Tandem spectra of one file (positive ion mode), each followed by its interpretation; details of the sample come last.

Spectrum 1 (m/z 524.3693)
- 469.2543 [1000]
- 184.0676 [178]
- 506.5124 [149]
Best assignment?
Best ion formula, uncertain: C26H55NO7P+. Much of the strong signal is not assigned to this ion. Eluted at 22.9 min.

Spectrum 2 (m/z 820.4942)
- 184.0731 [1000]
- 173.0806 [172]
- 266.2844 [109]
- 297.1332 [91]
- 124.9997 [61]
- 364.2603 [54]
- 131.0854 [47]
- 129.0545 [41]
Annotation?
Best ion formula, uncertain: C41H75NO13P+. Eluted at 23.4 min.
Peak formulas, by exact mass: 124.9997: C2H6O4P+; 129.0545: C6H9O3+; 131.0854: C10H11+; 173.0806: C8H13O4+; 184.0731: C5H15NO4P+; 266.2844: C18H36N+; 297.1332: C15H21O6+; 364.2603: C18H39NO4P+

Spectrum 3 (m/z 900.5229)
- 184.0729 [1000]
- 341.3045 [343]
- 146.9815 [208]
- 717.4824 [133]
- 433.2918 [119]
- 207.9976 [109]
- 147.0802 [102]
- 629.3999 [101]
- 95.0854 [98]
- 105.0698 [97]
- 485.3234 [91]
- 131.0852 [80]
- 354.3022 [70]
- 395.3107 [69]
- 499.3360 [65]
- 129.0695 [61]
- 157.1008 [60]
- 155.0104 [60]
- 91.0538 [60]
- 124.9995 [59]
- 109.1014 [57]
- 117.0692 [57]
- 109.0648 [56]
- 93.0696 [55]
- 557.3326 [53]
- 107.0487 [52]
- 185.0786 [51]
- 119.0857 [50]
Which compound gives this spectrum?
Small ions: 157.1008 C12H13+, 131.0852 C10H11+, 129.0695 C10H9+, 119.0857 C9H11+, 117.0692 C9H9+, 109.1014 C8H13+, 109.0648 C7H9O+, 105.0698 C8H9+, 95.0854 C7H11+, 93.0696 C7H9+, 91.0538 C7H7+. Eluted at 25.0 min.

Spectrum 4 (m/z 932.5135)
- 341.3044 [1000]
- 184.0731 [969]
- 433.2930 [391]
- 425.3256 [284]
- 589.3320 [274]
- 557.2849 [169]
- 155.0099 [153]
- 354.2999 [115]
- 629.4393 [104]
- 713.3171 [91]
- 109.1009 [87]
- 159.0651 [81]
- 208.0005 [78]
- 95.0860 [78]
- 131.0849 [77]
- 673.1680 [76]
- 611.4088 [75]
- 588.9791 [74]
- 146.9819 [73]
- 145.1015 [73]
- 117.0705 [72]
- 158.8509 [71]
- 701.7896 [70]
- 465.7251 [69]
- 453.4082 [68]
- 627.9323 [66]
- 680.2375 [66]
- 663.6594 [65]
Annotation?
Small ions: 145.1015 C11H13+, 131.0849 C10H11+, 117.0705 C9H9+, 109.1009 C8H13+, 95.0860 C7H11+. Eluted at 22.2 min.

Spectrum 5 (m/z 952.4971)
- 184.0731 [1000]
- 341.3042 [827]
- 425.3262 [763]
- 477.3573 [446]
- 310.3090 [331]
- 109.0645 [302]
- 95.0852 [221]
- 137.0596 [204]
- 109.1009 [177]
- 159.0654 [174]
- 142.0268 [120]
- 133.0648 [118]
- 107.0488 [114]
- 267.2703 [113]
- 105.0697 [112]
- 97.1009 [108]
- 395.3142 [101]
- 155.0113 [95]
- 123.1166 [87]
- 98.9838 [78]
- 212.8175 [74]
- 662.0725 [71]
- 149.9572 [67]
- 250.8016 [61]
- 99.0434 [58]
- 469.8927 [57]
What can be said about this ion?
Small ions: 123.1166 C9H15+, 109.1009 C8H13+, 105.0697 C8H9+, 97.1009 C7H13+, 95.0852 C7H11+. Eluted at 24.0 min.

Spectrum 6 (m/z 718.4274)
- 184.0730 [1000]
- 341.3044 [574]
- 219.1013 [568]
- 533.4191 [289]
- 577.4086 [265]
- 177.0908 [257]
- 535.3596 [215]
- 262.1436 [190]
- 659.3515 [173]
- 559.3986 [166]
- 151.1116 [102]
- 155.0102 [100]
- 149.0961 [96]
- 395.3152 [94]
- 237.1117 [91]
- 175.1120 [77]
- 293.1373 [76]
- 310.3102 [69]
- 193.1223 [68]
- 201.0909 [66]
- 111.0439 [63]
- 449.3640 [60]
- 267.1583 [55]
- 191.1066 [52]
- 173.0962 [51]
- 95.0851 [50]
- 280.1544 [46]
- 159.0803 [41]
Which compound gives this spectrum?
Tentative formulas, best first: C36H65NO11P+ (score 0.57, explains 100%). If C36H65NO11P+: assigned ions: 659.3515 C33H56O11P+, 577.4086 C34H57O7+, 535.3596 C31H51O7+, 533.4191 C33H57O5+, 449.3640 C28H49O4+, 395.3152 C24H43O4+, 341.3044 C21H41O3+, 310.3102 C20H40NO+, 293.1373 C16H21O5+, 280.1544 C15H22NO4+, 267.1583 C15H23O4+, 262.1436 C15H20NO3+, 237.1117 C13H17O4+, 219.1013 C13H15O3+, 201.0909 C13H13O2+, 193.1223 C12H17O2+, 191.1066 C12H15O2+, 184.0730 C5H15NO4P+, 177.0908 C11H13O2+, 175.1120 C12H15O+, 173.0962 C12H13O+, 159.0803 C11H11O+, 155.0102 C3H8O5P+, 151.1116 C10H15O+, 149.0961 C10H13O+, 111.0439 C6H7O2+, 95.0851 C7H11+. Precursor loses C2H8NO4P to 577.4086. Eluted at 23.4 min.

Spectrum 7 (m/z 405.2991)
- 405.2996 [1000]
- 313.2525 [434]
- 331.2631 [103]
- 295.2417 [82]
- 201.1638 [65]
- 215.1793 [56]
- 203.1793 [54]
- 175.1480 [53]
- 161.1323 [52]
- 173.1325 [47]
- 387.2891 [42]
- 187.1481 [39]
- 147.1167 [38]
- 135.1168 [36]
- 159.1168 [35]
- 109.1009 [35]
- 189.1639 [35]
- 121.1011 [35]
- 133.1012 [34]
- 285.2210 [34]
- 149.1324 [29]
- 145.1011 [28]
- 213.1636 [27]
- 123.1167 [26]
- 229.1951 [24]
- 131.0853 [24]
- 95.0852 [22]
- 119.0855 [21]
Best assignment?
Ion C25H41O4+, likely [M+H]+ of C25H40O4; structure open. Class: Glycerolipids. Eluted at 22.1 min.
Peak formulas, by exact mass: 95.0852: C7H11+; 109.1009: C8H13+; 119.0855: C9H11+; 121.1011: C9H13+; 123.1167: C9H15+; 131.0853: C10H11+; 133.1012: C10H13+; 135.1168: C10H15+; 145.1011: C11H13+; 147.1167: C11H15+; 149.1324: C11H17+; 159.1168: C12H15+; 161.1323: C12H17+; 173.1325: C13H17+; 175.1480: C13H19+; 187.1481: C14H19+; 189.1639: C14H21+; 201.1638: C15H21+; 203.1793: C15H23+; 213.1636: C16H21+; 215.1793: C16H23+; 229.1951: C17H25+; 285.2210: C20H29O+; 295.2417: C22H31+; 313.2525: C22H33O+; 331.2631: C22H35O2+; 387.2891: C25H39O3+; 405.2996: C25H41O4+ (precursor)

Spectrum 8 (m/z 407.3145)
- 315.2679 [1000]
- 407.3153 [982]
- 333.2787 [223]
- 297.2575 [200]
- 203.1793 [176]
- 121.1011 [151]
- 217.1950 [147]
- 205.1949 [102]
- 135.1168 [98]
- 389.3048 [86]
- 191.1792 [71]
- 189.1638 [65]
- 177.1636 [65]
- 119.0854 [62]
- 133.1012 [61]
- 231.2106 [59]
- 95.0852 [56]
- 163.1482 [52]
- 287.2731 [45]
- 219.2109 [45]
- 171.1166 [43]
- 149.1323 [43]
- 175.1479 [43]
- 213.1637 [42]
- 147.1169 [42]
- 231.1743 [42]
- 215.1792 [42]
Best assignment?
Ion C25H43O4+, likely [M+H]+ of C25H42O4; structure open. Eluted at 24.8 min.
Peak formulas, by exact mass: 95.0852: C7H11+; 119.0854: C9H11+; 121.1011: C9H13+; 133.1012: C10H13+; 135.1168: C10H15+; 147.1169: C11H15+; 149.1323: C11H17+; 163.1482: C12H19+; 171.1166: C13H15+; 175.1479: C13H19+; 177.1636: C13H21+; 189.1638: C14H21+; 191.1792: C14H23+; 203.1793: C15H23+; 205.1949: C15H25+; 213.1637: C16H21+; 215.1792: C16H23+; 217.1950: C16H25+; 219.2109: C16H27+; 231.1743: C16H23O+; 231.2106: C17H27+; 287.2731: C21H35+; 297.2575: C22H33+; 315.2679: C22H35O+; 333.2787: C22H37O2+; 389.3048: C25H41O3+; 407.3153: C25H43O4+ (precursor)

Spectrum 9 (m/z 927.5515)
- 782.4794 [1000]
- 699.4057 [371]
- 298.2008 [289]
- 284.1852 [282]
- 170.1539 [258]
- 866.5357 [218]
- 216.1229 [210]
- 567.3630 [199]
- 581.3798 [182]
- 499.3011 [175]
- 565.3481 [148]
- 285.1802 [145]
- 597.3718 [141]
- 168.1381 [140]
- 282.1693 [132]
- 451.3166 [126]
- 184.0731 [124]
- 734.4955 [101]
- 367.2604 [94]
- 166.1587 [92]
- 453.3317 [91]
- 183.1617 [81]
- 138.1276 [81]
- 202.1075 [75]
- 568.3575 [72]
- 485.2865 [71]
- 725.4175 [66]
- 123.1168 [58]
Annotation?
Small ions: 166.1587 C11H20N+, 138.1276 C9H16N+, 123.1168 C9H15+. Eluted at 24.4 min.

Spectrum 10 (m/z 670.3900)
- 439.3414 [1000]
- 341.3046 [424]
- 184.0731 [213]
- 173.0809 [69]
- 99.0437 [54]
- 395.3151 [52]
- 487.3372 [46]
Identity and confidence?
Tentative formulas, best first: C31H61NO12P+ (score 0.23, explains 97%). Eluted at 22.6 min.

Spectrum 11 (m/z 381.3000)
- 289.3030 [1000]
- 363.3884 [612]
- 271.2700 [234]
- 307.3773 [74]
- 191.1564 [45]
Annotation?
Ion formula C23H41O4+; adduct and structure open. This scan alone may not settle the call. Much of the strong signal is not assigned to this ion. Eluted at 23.2 min.

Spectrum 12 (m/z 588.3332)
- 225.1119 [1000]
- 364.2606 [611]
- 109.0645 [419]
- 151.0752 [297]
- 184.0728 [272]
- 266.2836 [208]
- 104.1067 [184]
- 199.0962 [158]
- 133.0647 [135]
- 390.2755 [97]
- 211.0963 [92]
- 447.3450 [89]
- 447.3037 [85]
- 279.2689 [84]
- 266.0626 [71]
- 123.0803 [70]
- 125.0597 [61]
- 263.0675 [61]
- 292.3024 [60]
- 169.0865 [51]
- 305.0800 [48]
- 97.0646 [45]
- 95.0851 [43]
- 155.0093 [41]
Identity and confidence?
Tentative formulas, best first: C29H50NO11+ (score 0.08, explains 90%). Small ions: 169.0865 C9H13O3+, 125.0597 C7H9O2+, 104.1067 C5H14NO+. Commonly read as 104.1067 (choline), though other structures fit. Eluted at 22.4 min.

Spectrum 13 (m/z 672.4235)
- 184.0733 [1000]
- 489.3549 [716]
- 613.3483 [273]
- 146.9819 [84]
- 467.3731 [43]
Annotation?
Best ion formula, uncertain: C35H63NO9P+. Eluted at 22.5 min.
Peak formulas, by exact mass: 184.0733: C5H15NO4P+; 467.3731: C28H51O5+; 489.3549: C30H49O5+; 613.3483: C32H54O9P+

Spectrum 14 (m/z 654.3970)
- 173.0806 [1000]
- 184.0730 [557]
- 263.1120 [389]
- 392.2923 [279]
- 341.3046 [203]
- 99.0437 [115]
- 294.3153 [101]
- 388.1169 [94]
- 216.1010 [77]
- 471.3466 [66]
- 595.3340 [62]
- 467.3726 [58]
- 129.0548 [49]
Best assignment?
Tentative formulas, best first: C38H56NO8+ (score 0.29, explains 94%). Eluted at 23.9 min.

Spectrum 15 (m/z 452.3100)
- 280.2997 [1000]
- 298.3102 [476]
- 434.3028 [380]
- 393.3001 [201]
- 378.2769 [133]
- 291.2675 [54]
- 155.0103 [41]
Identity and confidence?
Tentatively the lipid LPE O-17:1 (C22H46NO6P, [M+H]+). Eluted at 24.3 min.
Peak formulas, by exact mass: 155.0103: C3H8O5P+; 280.2997: C19H38N+; 291.2675: C20H35O+; 298.3102: C19H40NO+; 378.2769: C19H41NO4P+; 434.3028: C22H45NO5P+

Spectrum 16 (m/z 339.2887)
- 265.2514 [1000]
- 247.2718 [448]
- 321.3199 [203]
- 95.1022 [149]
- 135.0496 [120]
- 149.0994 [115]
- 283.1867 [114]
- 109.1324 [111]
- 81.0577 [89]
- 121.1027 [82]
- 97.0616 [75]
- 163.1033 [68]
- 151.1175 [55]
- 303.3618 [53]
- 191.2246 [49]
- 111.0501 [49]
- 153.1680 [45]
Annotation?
Ion C21H39O3+, likely [M+H]+ of C21H38O3; structure open. Much of the strong signal is not assigned to this ion. Eluted at 24.7 min.

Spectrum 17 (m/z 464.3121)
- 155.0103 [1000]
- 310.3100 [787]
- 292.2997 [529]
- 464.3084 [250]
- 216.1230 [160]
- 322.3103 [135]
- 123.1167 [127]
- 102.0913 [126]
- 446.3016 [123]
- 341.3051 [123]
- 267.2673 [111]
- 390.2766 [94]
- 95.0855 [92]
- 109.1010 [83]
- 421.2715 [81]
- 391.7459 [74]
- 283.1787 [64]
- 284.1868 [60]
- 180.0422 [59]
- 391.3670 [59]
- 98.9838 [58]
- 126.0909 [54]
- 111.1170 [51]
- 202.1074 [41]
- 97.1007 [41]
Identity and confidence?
Ion C23H47NO6P+, likely [M+H]+ of C23H46NO6P; structure open. Class: Glycerophospholipids. Eluted at 24.2 min.
Peak formulas, by exact mass: 95.0855: C7H11+; 97.1007: C7H13+; 98.9838: H4O4P+; 102.0913: C5H12NO+; 109.1010: C8H13+; 111.1170: C8H15+; 123.1167: C9H15+; 126.0909: C7H12NO+; 155.0103: C3H8O5P+; 180.0422: C5H11NO4P+; 267.2673: C18H35O+; 292.2997: C20H38N+; 310.3100: C20H40NO+; 322.3103: C21H40NO+; 341.3051: C21H41O3+; 390.2766: C20H41NO4P+; 421.2715: C21H42O6P+; 446.3016: C23H45NO5P+; 464.3084: C23H47NO6P+ (precursor)

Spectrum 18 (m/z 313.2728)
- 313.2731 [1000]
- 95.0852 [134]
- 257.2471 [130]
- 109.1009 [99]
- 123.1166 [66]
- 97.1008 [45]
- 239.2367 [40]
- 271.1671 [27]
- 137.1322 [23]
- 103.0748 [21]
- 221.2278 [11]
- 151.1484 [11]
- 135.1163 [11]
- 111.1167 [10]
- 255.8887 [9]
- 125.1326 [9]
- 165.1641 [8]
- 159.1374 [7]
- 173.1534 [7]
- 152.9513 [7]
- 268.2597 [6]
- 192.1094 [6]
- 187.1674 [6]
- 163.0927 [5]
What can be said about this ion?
Likely the lipid MG 16:0 (C19H38O4, [M+H-H2O]+). Eluted at 25.0 min.
Peak formulas, by exact mass: 95.0852: C7H11+; 97.1008: C7H13+; 103.0748: C5H11O2+; 109.1009: C8H13+; 111.1167: C8H15+; 123.1166: C9H15+; 125.1326: C9H17+; 135.1163: C10H15+; 137.1322: C10H17+; 151.1484: C11H19+; 159.1374: C9H19O2+; 165.1641: C12H21+; 173.1534: C10H21O2+; 239.2367: C16H31O+; 257.2471: C16H33O2+; 313.2731: C19H37O3+ (precursor)

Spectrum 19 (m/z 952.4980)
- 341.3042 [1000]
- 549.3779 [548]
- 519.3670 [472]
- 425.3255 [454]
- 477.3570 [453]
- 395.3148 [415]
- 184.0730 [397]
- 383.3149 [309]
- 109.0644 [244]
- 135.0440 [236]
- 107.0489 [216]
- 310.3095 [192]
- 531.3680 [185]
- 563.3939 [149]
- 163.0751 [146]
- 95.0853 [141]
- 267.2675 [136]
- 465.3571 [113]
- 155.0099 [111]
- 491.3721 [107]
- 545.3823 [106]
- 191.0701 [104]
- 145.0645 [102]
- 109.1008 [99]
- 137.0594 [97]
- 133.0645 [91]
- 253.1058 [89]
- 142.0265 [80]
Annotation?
Small ions: 109.1008 C8H13+, 95.0853 C7H11+. Eluted at 22.9 min.

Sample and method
Organism or sample type: Papio anubis
Mass spectrometer: LTQ Orbitrap Velos (Thermo Scientific)
Material: fetal cardiac tissue
Title: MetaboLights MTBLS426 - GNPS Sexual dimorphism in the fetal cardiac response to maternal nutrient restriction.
